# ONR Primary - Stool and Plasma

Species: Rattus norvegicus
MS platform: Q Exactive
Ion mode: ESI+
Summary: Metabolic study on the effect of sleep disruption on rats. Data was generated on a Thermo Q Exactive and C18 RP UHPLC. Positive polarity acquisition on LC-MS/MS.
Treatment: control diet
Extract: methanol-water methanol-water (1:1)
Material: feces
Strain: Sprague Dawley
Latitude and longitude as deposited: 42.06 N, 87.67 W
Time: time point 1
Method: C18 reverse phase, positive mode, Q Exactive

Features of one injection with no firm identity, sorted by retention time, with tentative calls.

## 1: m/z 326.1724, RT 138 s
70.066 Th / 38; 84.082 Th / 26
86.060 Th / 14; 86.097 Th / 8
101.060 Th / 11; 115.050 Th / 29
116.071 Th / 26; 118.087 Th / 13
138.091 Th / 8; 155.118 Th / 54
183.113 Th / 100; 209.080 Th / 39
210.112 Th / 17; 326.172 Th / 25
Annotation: Tentative composition C15H24N3O5+. A better scan would help confirm this.

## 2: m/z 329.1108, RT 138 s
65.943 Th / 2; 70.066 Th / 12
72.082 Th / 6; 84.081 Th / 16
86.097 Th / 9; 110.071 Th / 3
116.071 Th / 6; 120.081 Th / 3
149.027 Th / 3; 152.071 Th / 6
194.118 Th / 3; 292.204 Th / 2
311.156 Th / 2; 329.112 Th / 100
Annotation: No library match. No confident formula. Fragments with one fitting formula: 116.071 C5H10NO2+, 86.097 C5H12N+, 84.081 C5H10N+, 72.082 C4H10N+, 70.066 C4H8N+. Often a marker: 86.097 (leucine or isoleucine immonium), 84.081 (lysine or pipecolate immonium), 70.066 (proline immonium); isomers are possible.

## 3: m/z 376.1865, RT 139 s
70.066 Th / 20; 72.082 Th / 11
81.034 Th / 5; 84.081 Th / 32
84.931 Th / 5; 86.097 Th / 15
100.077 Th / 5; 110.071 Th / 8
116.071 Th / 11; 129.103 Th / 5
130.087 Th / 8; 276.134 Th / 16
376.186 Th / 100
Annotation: Tentative composition C19H26N3O5+. This ion alone may not settle the call.

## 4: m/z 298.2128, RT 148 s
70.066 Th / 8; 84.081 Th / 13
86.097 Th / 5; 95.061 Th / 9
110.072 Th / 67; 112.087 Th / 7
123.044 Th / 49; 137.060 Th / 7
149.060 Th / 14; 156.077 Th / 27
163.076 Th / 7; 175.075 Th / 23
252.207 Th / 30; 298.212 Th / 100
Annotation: Ion formula C15H28N3O3+; adduct and structure open. A better scan would help confirm this.

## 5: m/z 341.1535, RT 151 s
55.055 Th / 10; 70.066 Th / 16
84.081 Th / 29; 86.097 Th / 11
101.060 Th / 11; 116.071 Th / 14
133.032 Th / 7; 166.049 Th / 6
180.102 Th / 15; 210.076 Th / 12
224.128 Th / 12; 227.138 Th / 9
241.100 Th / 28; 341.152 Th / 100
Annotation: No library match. Ranked ion formulas (unconfirmed): C16H25N2O4S+ (89% of fragment height). Fragments with one fitting formula: 116.071 C5H10NO2+, 101.060 C5H9O2+, 86.097 C5H12N+, 84.081 C5H10N+, 70.066 C4H8N+. Often a marker: 86.097 (leucine or isoleucine immonium), 84.081 (lysine or pipecolate immonium), 70.066 (proline immonium); isomers are possible.

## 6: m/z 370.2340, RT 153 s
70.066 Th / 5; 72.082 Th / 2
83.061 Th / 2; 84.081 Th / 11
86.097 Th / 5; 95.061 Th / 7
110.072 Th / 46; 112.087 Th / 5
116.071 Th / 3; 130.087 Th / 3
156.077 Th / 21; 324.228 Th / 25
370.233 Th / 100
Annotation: Tentative composition C18H32N3O5+. Likely class: Carboxylic acids and derivatives.

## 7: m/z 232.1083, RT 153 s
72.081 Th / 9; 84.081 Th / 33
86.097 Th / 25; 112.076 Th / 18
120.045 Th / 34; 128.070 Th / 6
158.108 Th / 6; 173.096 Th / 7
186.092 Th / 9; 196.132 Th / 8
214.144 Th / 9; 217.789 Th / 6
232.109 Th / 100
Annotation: Assigned ions: 120.045 C7H6NO+, 84.081 C5H10N+. [M+H]+ of C12H13N3O2; best candidate, uncertain: Farampator, O=C(c1ccc2nonc2c1)N1CCCCC1.
Ranked candidates for C12H13N3O2 [M+H]+: Farampator, O=C(c1ccc2nonc2c1)N1CCCCC1, p=0.55; none of these, p=0.45

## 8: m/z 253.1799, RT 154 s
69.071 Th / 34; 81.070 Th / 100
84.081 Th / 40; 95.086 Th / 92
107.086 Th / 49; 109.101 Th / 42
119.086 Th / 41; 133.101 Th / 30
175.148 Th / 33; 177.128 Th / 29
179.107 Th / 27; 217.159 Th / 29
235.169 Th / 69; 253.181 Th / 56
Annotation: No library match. No confident formula. Precursor loses 2 H2O to 217.159. Fragments with one fitting formula: 119.086 C9H11+, 109.101 C8H13+, 107.086 C8H11+, 95.086 C7H11+, 81.070 C6H9+.

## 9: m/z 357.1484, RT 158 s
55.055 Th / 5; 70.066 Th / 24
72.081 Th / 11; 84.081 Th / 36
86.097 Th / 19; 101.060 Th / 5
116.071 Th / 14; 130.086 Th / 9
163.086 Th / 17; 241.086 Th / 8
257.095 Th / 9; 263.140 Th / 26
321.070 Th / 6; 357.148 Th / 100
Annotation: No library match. Ranked ion formulas (unconfirmed): C16H25N2O5S+ (87% of fragment height). Fragments with one fitting formula: 116.071 C5H10NO2+, 86.097 C5H12N+, 84.081 C5H10N+, 72.081 C4H10N+, 70.066 C4H8N+. Often a marker: 86.097 (leucine or isoleucine immonium), 84.081 (lysine or pipecolate immonium), 70.066 (proline immonium); isomers are possible.

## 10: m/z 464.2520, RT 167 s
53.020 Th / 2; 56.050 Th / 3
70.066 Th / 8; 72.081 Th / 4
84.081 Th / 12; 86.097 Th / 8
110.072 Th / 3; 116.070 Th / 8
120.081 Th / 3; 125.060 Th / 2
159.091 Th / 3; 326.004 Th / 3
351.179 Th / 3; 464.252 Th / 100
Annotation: Tentative composition C25H35N3NaO4+. This ion alone may not settle the call.

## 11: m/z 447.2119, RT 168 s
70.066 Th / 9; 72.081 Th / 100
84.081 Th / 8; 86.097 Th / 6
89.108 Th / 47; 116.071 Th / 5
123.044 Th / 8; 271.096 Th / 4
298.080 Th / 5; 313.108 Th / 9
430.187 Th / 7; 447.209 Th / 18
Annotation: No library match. Ranked ion formulas (unconfirmed): C23H31N2O7+ (86% of fragment height). Fragments with one fitting formula: 89.108 C4H13N2+, 86.097 C5H12N+, 84.081 C5H10N+, 72.081 C4H10N+, 70.066 C4H8N+.

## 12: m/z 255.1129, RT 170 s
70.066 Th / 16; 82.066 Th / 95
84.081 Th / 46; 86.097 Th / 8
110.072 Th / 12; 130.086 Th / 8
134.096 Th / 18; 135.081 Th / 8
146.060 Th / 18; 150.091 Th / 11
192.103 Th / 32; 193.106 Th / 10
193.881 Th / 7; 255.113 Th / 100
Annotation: Assigned ions: 134.096 C9H12N+, 84.081 C5H10N+, 82.066 C5H8N+. Tentative composition C15H15N2O2+.

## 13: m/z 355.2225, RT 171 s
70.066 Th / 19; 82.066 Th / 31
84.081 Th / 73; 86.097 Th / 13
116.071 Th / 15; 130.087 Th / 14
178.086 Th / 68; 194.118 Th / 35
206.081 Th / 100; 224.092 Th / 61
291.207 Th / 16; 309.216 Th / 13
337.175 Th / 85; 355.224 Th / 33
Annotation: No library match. No confident formula. Precursor loses CH2O2 + H2O to 291.207. Fragments with one fitting formula: 130.087 C6H12NO2+, 116.071 C5H10NO2+, 84.081 C5H10N+, 82.066 C5H8N+, 70.066 C4H8N+. Often a marker: 84.081 (lysine or pipecolate immonium), 70.066 (proline immonium); isomers are possible.

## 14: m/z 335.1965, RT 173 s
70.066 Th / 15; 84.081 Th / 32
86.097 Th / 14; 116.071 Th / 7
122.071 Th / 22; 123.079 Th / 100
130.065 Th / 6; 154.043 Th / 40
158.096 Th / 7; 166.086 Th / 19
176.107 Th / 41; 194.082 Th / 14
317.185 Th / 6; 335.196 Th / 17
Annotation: Tentative composition C18H27N2O4+. This ion alone may not settle the call.

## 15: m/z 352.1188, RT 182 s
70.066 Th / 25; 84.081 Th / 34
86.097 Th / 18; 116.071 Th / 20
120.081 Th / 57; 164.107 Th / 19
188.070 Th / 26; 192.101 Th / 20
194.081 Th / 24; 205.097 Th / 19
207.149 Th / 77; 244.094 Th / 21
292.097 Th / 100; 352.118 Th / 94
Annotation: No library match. No confident formula. Fragments with one fitting formula: 164.107 C10H14NO+, 120.081 C8H10N+, 116.071 C5H10NO2+, 84.081 C5H10N+, 70.066 C4H8N+. Often a marker: 120.081 (phenylalanine immonium), 84.081 (lysine or pipecolate immonium), 70.066 (proline immonium); isomers are possible.
